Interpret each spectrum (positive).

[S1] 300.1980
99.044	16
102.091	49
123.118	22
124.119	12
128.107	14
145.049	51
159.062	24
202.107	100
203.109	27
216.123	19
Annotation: Reads as magnesium adduct ion (MgC12H31NO4Na+). Retention 3.0 min.

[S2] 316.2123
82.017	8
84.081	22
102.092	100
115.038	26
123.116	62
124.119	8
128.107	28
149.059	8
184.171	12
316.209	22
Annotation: Ion formula probably C16H30NO5+. Retention 2.2 min.
Assigned peaks: 184.171 C11H22NO+ loss of C5H8O4; 149.059 C9H9O2+ loss of C7H21NO3; 128.107 C7H14NO+ loss of C9H16O4; 123.116 C9H15+ loss of C7H15NO5; 115.038 C5H7O3+; 102.092 C5H12NO+; 84.081 C5H10N+
Ranked candidates for C16H29NO5 [M+H]+: COC(=O)CCC(=O)OCCN1C(C)(C)CC(O)CC1(C)C, p=40%; other, p=60%

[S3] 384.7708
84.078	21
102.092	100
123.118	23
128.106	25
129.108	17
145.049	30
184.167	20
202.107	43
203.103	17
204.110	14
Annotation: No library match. No formula scored well. Low-mass fragments fit 123.118 C9H15+. Retention 2.7 min.

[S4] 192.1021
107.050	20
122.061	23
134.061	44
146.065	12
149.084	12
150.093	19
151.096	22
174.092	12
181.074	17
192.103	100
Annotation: The ion is C11H14NO2+. Retention 2.4 min.

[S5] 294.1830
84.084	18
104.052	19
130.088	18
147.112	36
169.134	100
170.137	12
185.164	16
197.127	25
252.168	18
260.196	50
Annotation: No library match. No formula scored well. Precursor loses H2S to 260.196. Retention 2.7 min.

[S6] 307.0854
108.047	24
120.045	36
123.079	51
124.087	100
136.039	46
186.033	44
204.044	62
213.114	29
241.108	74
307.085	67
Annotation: [M+H]+ of C13H14N4O3S; best candidate, uncertain: Cc1cc(C)nc(NS(=O)(=O)c2ccc(NC=O)cc2)n1. Likely class: Benzene and substituted derivatives. Retention 2.6 min.
Assigned peaks: 307.085 precursor; 241.108 C13H13N4O+ loss of H2O2S; 213.114 C12H13N4+ loss of CH2O3S; 204.044 C6H10N3O3S+ loss of C7H5N; 186.033 C6H8N3O2S+ loss of C7H7NO; 136.039 C7H6NO2+ loss of C6H9N3OS; 124.087 C6H10N3+ loss of C7H5NO3S; 120.045 C7H6NO+ loss of C6H9N3O2S
Ranked candidates for C13H14N4O3S [M+H]+: Cc1cc(C)nc(NS(=O)(=O)c2ccc(NC=O)cc2)n1, p=69%; other, p=31%

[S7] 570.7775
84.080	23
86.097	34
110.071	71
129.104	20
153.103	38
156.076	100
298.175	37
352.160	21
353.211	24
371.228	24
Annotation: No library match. No formula scored well. Low-mass fragments fit 86.097 C5H12N+, 84.080 C5H10N+. Retention 3.1 min.

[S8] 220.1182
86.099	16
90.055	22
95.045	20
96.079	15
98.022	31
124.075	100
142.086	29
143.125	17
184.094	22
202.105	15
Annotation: Likely formula C9H17NO5 ([M+H]+, ion C9H18NO5+). Retention 0.6 min.
Assigned peaks: 142.086 C7H12NO2+ loss of C2H6O3; 124.075 C7H10NO+ loss of C2H8O4; 90.055 C3H8NO2+ loss of C6H10O3
Ranked candidates for C9H17NO5 [M+H]+: pantothenic acid, CC(C)(CO)C(O)C(=O)NCCC(=O)O, p=38%; CC(=O)NC1C(C)OC(CO)C(O)C1O, p=5%; CC(=O)OC(CO)C1CC(O)C(CO)N1 (in silico), p=3%; other, p=54%

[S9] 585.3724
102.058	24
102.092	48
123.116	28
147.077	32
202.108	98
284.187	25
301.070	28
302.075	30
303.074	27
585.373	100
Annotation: Ion formula probably C30H53N2O9+. A better scan would help confirm this. Retention 2.6 min.
Assigned peaks: 585.373 precursor; 284.187 C15H26NO4+; 202.108 C9H16NO4+; 147.077 C5H11N2O3+; 123.116 C9H15+; 102.092 C5H12NO+

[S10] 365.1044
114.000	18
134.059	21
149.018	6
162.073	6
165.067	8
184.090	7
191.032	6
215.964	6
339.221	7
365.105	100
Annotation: Ion formula probably C12H22NaO11+. A better scan would help confirm this. Retention 0.6 min.

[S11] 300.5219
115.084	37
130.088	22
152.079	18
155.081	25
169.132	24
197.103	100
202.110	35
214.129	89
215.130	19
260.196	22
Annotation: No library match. No formula scored well. Retention 2.8 min.

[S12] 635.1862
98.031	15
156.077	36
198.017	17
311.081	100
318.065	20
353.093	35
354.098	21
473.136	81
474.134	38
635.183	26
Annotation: [M+H]+ of C24H34N4O14S; a weak lead is COc1cc(NS(=O)(=O)c2ccc(NC3OC(CO)C(OC4OC(CO)C(O)C(O)C4O)C(O)C3O)cc2)nc(OC)n1 or something close to it. A better scan would help confirm this. Retention 3.1 min.
Assigned peaks: 635.183 precursor; 473.136 C18H25N4O9S+ loss of C6H10O5; 311.081 C12H15N4O4S+; 156.077 C6H10N3O2+
Ranked candidates for C24H34N4O14S [M+H]+: COc1cc(NS(=O)(=O)c2ccc(NC3OC(CO)C(OC4OC(CO)C(O)C(O)C4O)C(O)C3O)cc2)nc(OC)n1, p=68%; other, p=32%

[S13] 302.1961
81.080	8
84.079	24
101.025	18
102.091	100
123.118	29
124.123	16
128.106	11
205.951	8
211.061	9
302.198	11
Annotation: Ion formula probably C15H28NO5+. Retention 0.6 min.
Assigned peaks: 302.198 precursor; 128.106 C7H14NO+ loss of C8H14O4; 123.118 C9H15+ loss of C6H13NO5; 102.091 C5H12NO+; 101.025 C4H5O3+; 84.079 C5H10N+
Ranked candidates for C15H27NO5 [M+H]+: CC1(C)CC(OC(=O)CCC(=O)O)CC(C)(C)N1CCO, p=23%; CCON1C(C)(C)CC(OC(=O)CCC(=O)O)CC1(C)C, p=3%; other, p=74%

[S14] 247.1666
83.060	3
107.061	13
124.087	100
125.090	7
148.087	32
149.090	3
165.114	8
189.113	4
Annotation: Ion formula probably C12H19N6+. Retention 0.5 min.
Assigned peaks: 189.113 C10H13N4+ loss of C2H6N2; 165.114 C8H13N4+ loss of C4H6N2; 148.087 C8H10N3+ loss of C4H9N3; 124.087 C6H10N3+ loss of C6H9N3; 107.061 C6H7N2+ loss of C6H12N4

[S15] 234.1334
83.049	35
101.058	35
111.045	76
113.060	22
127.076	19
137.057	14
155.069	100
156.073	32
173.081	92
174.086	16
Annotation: [M+NH4]+ of C10H16O5; best candidate, uncertain: Lactone G (AA-DEG), O=C1CCCCC(=O)OCCOCCO1. Retention 3.0 min.
Assigned peaks: 173.081 C8H13O4+ loss of C2H7NO; 155.069 C8H11O3+ loss of C2H9NO2; 127.076 C7H11O2+ loss of C3H9NO3; 113.060 C6H9O2+ loss of C4H11NO3; 111.045 C6H7O2+ loss of C4H13NO3; 83.049 C5H7O+ loss of C5H13NO4
Ranked candidates for C10H16O5 [M+NH4]+: Lactone G (AA-DEG), O=C1CCCCC(=O)OCCOCCO1, p=64%; 6-O-ethenyl 1-O-(2-hydroxyethyl) hexanedioate, C=COC(=O)CCCCC(=O)OCCO, p=7%; 6-(2-ethenoxyethoxy)-6-oxohexanoic acid, C=COCCOC(=O)CCCCC(=O)O, p=4%; 8-(2-hydroxyethoxy)-1,4-dioxaspiro[4.5]decan-6-one, O=C1CC(OCCO)CCC12OCCO2, p=3%; other, p=22%

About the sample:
Organism: Homo sapiens
MS platform: maXis
Method: RPLC positive mode, maXis impact HD
Material: breast milk
Data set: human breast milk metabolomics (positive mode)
